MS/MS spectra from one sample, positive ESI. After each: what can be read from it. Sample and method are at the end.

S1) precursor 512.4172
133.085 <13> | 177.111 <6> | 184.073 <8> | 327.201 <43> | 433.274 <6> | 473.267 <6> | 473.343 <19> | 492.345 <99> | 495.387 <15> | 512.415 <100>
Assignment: C26H58NO8+; most likely C26H54O8 as [M+NH4]+. No structure assigned. RT = 1.7 min

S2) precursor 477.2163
147.020 <6> (C5H8O3P+) | 165.030 <18> | 183.040 <30> | 229.002 <66> (C5H11O6P2+) | 363.309 <10> | 379.107 <14> (C15H25O7P2+ (loss of C7H14)) | 385.292 <28> | 401.265 <28> | 435.169 <100> (C19H33O7P2+ (loss of C3H6)) | 477.216 <59> (precursor)
Assignment: Best ion formula, uncertain: C22H39O7P2+. RT = 1.8 min

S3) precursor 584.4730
203.142 <2> | 219.174 <100> (C15H23O+) | 220.177 <33> | 371.227 <3> | 567.443 <2> | 584.473 <13> (precursor)
Assignment: C30H66NO9+; most likely C30H62O9 as [M+NH4]+. No structure assigned. A better scan would help confirm this. RT = 2.5 min.
Chance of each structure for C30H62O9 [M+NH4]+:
0.31 CCCCCCCCCCCCCCOCCOCCOCCOCCOCCOCCOCCOCCO
0.03 CCCCCCCCCCCCC(C)OCCOCCOCCOCCOCCOCCOCCOCCO (in silico)
0.66 not listed

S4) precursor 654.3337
337.024 <6> | 393.087 <8> (C15H23O8P2+) | 469.118 <6> (C21H27O8P2+ (loss of C12H27N)) | 525.180 <24> (C25H35O8P2+ (loss of C8H19N)) | 581.242 <68> (C29H43O8P2+ (loss of C4H11N)) | 637.305 <100> (C33H51O8P2+ (loss of NH3)) | 638.363 <4> | 638.762 <4> | 638.960 <6> | 654.332 <25> (precursor)
Assignment: Tentatively CC(C)(C)c1ccc(OP2(=O)OCC3(CO2)COP(=O)(Oc2ccc(C(C)(C)C)cc2C(C)(C)C)OC3)c(C(C)(C)C)c1 (C33H50O8P2, [M+NH4]+). RT = 2.5 min.
Chance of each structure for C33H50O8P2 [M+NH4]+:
0.53 CC(C)(C)c1ccc(OP2(=O)OCC3(CO2)COP(=O)(Oc2ccc(C(C)(C)C)cc2C(C)(C)C)OC3)c(C(C)(C)C)c1
0.47 not listed

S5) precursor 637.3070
337.024 <7> | 393.087 <9> (C15H23O8P2+) | 457.352 <7> | 469.118 <6> (C21H27O8P2+ (loss of C12H24)) | 525.180 <27> (C25H35O8P2+ (loss of C8H16)) | 581.242 <87> (C29H43O8P2+ (loss of C4H8)) | 604.319 <2> | 635.274 <2> | 637.305 <100> (precursor)
Assignment: Best ion formula, uncertain: C33H51O8P2+. Another ion of the same compound would help confirm this. RT = 2.5 min

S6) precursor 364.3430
89.060 <9> | 133.086 <5> | 151.096 <100> (C6H15O4+) | 347.315 <31> (C20H43O4+ (loss of NH3)) | 364.343 <23> (precursor)
Assignment: Likely 2-[2-(2-tetradecoxyethoxy)ethoxy]ethanol, CCCCCCCCCCCCCCOCCOCCOCCO or a close isomer (C20H42O4, [M+NH4]+). Likely class: Organooxygen compounds. RT = 2.6 min.
Chance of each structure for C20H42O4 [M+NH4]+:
0.72 2-[2-(2-tetradecoxyethoxy)ethoxy]ethanol, CCCCCCCCCCCCCCOCCOCCOCCO
0.28 not listed

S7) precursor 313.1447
91.054 <49> (C7H7+) | 149.024 <100> (C8H5O3+ (loss of C11H16O)) | 150.027 <10> | 151.028 <13> | 205.085 <19> (C12H13O3+ (loss of C7H8O)) | 265.256 <7> | 283.219 <6> | 283.258 <6> | 309.227 <5> | 313.144 <9> (precursor)
Assignment: Likely Benzyl butyl phthalate, CCCCOC(=O)c1ccccc1C(=O)OCc1ccccc1 or a close isomer (C19H20O4, [M+H]+). Likely class: Benzene and substituted derivatives. RT = 3.0 min.
Chance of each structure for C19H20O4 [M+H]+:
0.18 Benzyl butyl phthalate, CCCCOC(=O)c1ccccc1C(=O)OCc1ccccc1
0.06 1-O-butyl 2-O-(3-methylphenyl) benzene-1,2-dicarboxylate, CCCCOC(=O)c1ccccc1C(=O)Oc1cccc(C)c1
0.03 1-O-butyl 2-O-(2-methylphenyl) benzene-1,2-dicarboxylate, CCCCOC(=O)c1ccccc1C(=O)Oc1ccccc1C
0.73 not listed

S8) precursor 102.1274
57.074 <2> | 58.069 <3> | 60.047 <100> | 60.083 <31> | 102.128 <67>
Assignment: Best ion formula, uncertain: C6H16N+. Much of the strong signal is not assigned to this ion. RT = 3.1 min

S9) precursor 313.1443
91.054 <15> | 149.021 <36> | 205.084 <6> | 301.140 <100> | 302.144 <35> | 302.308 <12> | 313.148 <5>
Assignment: Ion formula C19H21O4+; adduct and structure open. A better scan would help confirm this. Much of the strong signal is not assigned to this ion. RT = 3.2 min

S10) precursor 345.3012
57.073 <5> | 235.242 <3> | 253.253 <29> (C17H33O+ (loss of C3H8O3)) | 271.262 <5> (C17H35O2+ (loss of C3H6O2)) | 285.168 <9> | 303.179 <3> | 309.240 <3> | 327.289 <100> (C20H39O3+ (loss of H2O)) | 328.081 <19> | 345.298 <33> (precursor)
Assignment: A weak lead: MG 17:0, C20H40O4, [M+H]+. RT = 3.3 min

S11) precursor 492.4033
102.127 <58> (C6H16N+) | 284.297 <9> | 363.180 <7> | 371.314 <18> (C22H43O4+ (loss of C8H11N)) | 385.335 <20> | 425.326 <100> | 429.239 <34> | 475.296 <8> | 478.389 <84> (C29H52NO4+ (loss of CH2)) | 492.403 <16> (precursor)
Assignment: Best ion formula, uncertain: C30H54NO4+. A better scan would help confirm this. RT = 3.4 min

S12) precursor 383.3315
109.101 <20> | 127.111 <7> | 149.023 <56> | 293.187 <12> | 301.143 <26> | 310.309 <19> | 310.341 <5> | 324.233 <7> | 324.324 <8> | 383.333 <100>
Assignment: Best ion formula, uncertain: C27H43O+. This spectrum alone may not be enough to confirm it. RT = 3.6 min

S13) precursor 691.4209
298.310 <10> | 301.140 <38> (C16H22NaO4+) | 413.266 <100> | 528.379 <6> | 691.413 <34> (precursor)
Assignment: Best ion formula, uncertain: C40H60NaO8+. RT = 3.6 min

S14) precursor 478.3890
88.113 <100> (C5H14N+) | 423.345 <11> (C26H47O4+ (loss of C3H5N)) | 447.288 <16> | 464.320 <5> | 464.379 <5> | 478.389 <37> (precursor)
Assignment: Best ion formula, uncertain: C29H52NO4+. Likely class: Steroids and steroid derivatives. RT = 3.7 min

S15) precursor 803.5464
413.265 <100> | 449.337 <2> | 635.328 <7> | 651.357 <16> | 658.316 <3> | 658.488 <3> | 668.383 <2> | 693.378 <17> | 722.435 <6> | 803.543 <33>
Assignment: Best ion formula, uncertain: C48H76NaO8+. Likely class: Steroids and steroid derivatives. RT = 3.7 min

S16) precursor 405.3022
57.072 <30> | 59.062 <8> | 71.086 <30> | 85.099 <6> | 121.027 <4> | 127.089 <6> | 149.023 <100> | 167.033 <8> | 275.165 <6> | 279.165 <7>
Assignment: Small ions: 71.086 C5H11+. Tentative formulas, best first: C25H41O4+ (43% of fragment height). RT = 4.2 min

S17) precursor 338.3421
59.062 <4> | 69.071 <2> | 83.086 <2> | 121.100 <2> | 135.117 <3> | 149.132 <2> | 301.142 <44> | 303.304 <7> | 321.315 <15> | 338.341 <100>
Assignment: Ion formula C22H44NO+; adduct and structure open. RT = 4.5 min

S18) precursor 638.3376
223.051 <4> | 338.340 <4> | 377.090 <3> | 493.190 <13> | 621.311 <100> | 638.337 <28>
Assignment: Mass differences fit NH3 to 621.311. RT = 4.5 min

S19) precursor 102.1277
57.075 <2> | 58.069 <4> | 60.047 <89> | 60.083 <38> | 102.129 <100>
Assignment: Best ion formula, uncertain: C6H16N+. RT = 4.6 min

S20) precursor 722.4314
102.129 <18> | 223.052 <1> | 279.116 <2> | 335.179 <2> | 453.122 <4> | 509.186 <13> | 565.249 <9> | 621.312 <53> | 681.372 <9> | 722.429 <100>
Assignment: Small ions: 102.129 C6H16N+. Tentative formulas, best first: C35H64NO14+ (81% of fragment height). RT = 4.8 min

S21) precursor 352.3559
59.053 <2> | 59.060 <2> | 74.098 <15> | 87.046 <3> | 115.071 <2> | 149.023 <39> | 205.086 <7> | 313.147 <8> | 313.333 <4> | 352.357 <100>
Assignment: Best ion formula, uncertain: C23H46NO+. May be an in-source fragment. RT = 5.1 min

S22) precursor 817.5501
184.072 <25> (C7H10N3O3+) | 219.174 <4> (C15H23O+) | 632.328 <6> | 688.395 <12> (C40H54N3O7+ (loss of C8H19N)) | 701.560 <100> (C46H73N2O3+ (loss of C2N2O4)) | 710.424 <6> | 710.509 <15> | 744.459 <4> | 800.523 <3> | 817.544 <27> (precursor)
Assignment: Best ion formula, uncertain: C48H73N4O7+. A better scan would help confirm this. RT = 5.2 min

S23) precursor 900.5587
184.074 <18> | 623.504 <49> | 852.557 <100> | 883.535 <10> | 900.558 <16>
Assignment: Best ion formula, uncertain: C47H83NO13P+. RT = 5.2 min

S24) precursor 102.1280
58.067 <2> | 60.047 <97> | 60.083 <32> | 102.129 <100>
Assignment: Best ion formula, uncertain: C6H16N+. RT = 5.3 min

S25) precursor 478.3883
88.113 <100> | 279.094 <4> | 337.227 <8> | 354.250 <5> | 354.287 <3> | 354.361 <4> | 366.256 <13> | 366.296 <3> | 366.375 <12> (C24H48NO+ (loss of C5H4O3)) | 478.389 <18> (precursor)
Assignment: Best ion formula, uncertain: C29H52NO4+. A better scan would help confirm this. RT = 5.3 min

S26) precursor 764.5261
124.999 <4> (C2H6O4P+) | 184.072 <100> (C5H15NO4P+) | 339.289 <5> (C21H39O3+) | 579.530 <5> | 623.504 <93> (C41H67O4+ (loss of C2H8NO4P)) | 699.586 <3> | 717.591 <12>
Assignment: Best ion formula, uncertain: C43H75NO8P+. A better scan would help confirm this. RT = 6.1 min

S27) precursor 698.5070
119.084 <6> | 121.101 <5> (C9H13+) | 131.084 <3> (C10H11+) | 135.116 <3> (C10H15+) | 163.149 <3> (C12H19+) | 335.256 <40> (C21H35O3+) | 364.261 <19> | 458.272 <3> | 557.489 <16> (C37H65O3+ (loss of C2H8NO4P)) | 698.506 <100> (precursor)
Assignment: C39H73NO7P+; most likely C39H72NO7P as [M+H]+. No structure assigned. Likely class: Glycerophospholipids. RT = 6.4 min

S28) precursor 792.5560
292.300 <3> | 385.276 <65> | 390.278 <27> | 508.286 <3> | 633.522 <18> | 651.537 <16> (C43H71O4+ (loss of C2H8NO4P)) | 756.535 <2> | 768.582 <4> | 774.547 <100> (C45H77NO7P+ (loss of H2O)) | 792.560 <29> (precursor)
Assignment: Best ion formula, uncertain: C45H79NO8P+. RT = 6.6 min.
Chance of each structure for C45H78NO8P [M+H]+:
0.11 LPE-N (FA)40:6|LPE-N (FA 18:0)22:6, CCC=CCC=CCC=CCC=CCC=CCC=CCCC(=O)OCC(O)COP(=O)(O)OCCNC(=O)CCCCCCCCCCCCCCCCC
0.89 not listed

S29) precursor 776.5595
294.316 <10> (C20H40N+) | 307.300 <14> (C21H39O+) | 385.273 <100> | 392.292 <89> (C20H43NO4P+) | 466.330 <7> | 508.283 <23> (C27H43NO6P+) | 635.539 <72> (C43H71O3+ (loss of C2H8NO4P)) | 758.550 <16> (C45H77NO6P+ (loss of H2O)) | 774.087 <5> | 776.559 <88> (precursor)
Assignment: A weak lead: PE O-40:7, C45H78NO7P, [M+H]+. RT = 7.1 min

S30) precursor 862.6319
184.073 <19> (C5H15NO4P+) | 814.635 <10> | 859.882 <1> | 862.633 <100> (precursor)
Assignment: C50H89NO8P+; most likely C50H88NO8P as [M+H]+. No structure assigned. Likely class: Glycerophospholipids. RT = 7.3 min

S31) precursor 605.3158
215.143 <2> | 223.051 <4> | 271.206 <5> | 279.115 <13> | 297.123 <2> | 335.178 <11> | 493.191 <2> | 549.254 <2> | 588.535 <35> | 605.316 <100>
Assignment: Ion formula C33H51O6P2+; adduct and structure open. RT = 7.4 min

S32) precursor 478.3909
88.113 <21> (C5H14N+) | 149.023 <100> (C8H5O3+) | 167.034 <8> (C8H7O4+) | 279.160 <6> (C16H23O4+ (loss of C13H29N)) | 391.281 <25> (C24H39O4+ (loss of C5H13N)) | 478.390 <5> (precursor)
Assignment: Best ion formula, uncertain: C29H52NO4+. RT = 7.5 min

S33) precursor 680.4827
439.203 <7> (C26H32O4P+) | 495.266 <25> (C30H40O4P+ (loss of C12H27N)) | 551.328 <35> (C34H48O4P+ (loss of C8H19N)) | 607.390 <56> (C38H56O4P+ (loss of C4H11N)) | 614.550 <2> | 650.622 <4> | 655.473 <2> | 661.344 <2> | 663.453 <100> (C42H64O4P+ (loss of NH3)) | 680.481 <24> (precursor)
Assignment: Likely Tris(2,4-di-tert-butylphenyl)phosphate, CC(C)(C)c1ccc(OP(=O)(Oc2ccc(C(C)(C)C)cc2C(C)(C)C)Oc2ccc(C(C)(C)C)cc2C(C)(C)C)c(C(C)(C)C)c1 or a close isomer (C42H63O4P, [M+NH4]+). Likely class: Organic phosphoric acids and derivatives. RT = 7.5 min.
Chance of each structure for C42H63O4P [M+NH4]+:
0.42 Tris(2,4-di-tert-butylphenyl)phosphate, CC(C)(C)c1ccc(OP(=O)(Oc2ccc(C(C)(C)C)cc2C(C)(C)C)Oc2ccc(C(C)(C)C)cc2C(C)(C)C)c(C(C)(C)C)c1
0.04 tris(3,5-ditert-butylphenyl) phosphate, CC(C)(C)c1cc(OP(=O)(Oc2cc(C(C)(C)C)cc(C(C)(C)C)c2)Oc2cc(C(C)(C)C)cc(C(C)(C)C)c2)cc(C(C)(C)C)c1
0.54 not listed

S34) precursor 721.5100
59.063 <7> | 383.143 <1> | 439.204 <4> (C26H32O4P+) | 495.266 <12> (C30H40O4P+) | 551.329 <13> (C34H48O4P+ (loss of C10H22N2)) | 580.539 <1> | 607.392 <12> (C38H56O4P+ (loss of C6H14N2)) | 663.454 <13> (C42H64O4P+ (loss of C2H6N2)) | 719.207 <2> | 721.506 <100> (precursor)
Assignment: Best ion formula, uncertain: C44H70N2O4P+. Another ion of the same compound would help confirm this. RT = 7.5 min

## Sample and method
Organism: Mus musculus
Method: QTOF positive mode
Sex: male
Genotype: ABCA1/ABCG1 double knockout, RPE specific (Tyrosinase Cre)
Material: retinal tissue
Time: 1 year old
Dataset: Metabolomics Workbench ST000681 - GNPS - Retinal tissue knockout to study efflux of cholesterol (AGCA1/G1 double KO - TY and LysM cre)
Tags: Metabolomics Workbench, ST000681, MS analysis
